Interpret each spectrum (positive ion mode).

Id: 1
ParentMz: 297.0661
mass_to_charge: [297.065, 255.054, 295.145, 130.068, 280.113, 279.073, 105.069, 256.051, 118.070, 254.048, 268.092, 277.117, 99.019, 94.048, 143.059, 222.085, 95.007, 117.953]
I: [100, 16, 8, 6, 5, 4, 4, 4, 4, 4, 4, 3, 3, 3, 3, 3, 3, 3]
Ion formula probably C17H10N2NaO2+. This ion alone may not settle the call. Elutes at 11.6 min.

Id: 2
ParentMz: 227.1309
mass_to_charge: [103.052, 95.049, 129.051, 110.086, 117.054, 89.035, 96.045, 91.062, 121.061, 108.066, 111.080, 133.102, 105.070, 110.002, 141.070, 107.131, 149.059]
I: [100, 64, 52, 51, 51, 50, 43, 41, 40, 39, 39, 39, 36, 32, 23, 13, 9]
By mass alone: 105.070 C8H9+. Elutes at 11.7 min.

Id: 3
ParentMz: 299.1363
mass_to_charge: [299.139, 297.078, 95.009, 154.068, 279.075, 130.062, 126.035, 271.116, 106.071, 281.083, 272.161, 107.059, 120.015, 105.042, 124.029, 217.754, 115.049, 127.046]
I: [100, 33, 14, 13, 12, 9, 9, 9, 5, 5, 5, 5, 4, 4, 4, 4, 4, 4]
Not annotated. Elutes at 11.7 min.

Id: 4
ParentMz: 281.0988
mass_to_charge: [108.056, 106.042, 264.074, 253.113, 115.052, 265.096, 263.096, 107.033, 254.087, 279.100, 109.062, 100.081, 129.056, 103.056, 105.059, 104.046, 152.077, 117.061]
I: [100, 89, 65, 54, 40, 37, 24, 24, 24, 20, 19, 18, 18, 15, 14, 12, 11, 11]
Mass differences fit HCN to 254.087. Elutes at 11.7 min.

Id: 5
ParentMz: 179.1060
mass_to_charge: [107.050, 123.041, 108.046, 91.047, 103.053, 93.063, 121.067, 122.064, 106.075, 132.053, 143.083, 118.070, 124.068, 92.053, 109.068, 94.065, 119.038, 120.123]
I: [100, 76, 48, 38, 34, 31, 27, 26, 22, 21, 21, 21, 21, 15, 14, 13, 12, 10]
Mass differences fit 2 H2O to 143.083, C4H8 to 123.041. Elutes at 11.7 min.

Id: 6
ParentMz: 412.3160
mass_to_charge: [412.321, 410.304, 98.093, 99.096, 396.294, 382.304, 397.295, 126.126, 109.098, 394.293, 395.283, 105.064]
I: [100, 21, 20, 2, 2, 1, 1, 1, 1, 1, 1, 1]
Composition C27H42NO2+; not identified further. Elutes at 11.8 min.

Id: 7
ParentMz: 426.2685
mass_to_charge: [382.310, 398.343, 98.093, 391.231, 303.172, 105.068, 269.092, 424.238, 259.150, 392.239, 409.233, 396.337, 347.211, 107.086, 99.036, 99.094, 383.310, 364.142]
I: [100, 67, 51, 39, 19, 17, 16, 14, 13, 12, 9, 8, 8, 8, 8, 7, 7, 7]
Mass differences fit H2O + NH3 to 391.231. By mass alone: 107.086 C8H11+. Elutes at 12.0 min.

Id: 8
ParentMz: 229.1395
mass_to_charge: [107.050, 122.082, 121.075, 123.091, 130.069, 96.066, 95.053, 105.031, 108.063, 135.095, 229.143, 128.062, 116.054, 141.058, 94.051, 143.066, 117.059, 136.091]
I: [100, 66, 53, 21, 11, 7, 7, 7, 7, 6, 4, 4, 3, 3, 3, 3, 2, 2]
By mass alone: 108.063 C3H10NO3+. Ranked ion formulas (unconfirmed): C11H21N2OS+ (78% of fragment height). Elutes at 12.0 min.

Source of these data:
Sample origin: Bacteria (unidentified marine isolate)
MS platform: micrOTOF-Q II
Extract: ethyl acetate
Insecticidal activity class: C
Method: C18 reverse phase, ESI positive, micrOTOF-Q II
Material: bacterial culture extract
Medium: A1 liquid medium
Title: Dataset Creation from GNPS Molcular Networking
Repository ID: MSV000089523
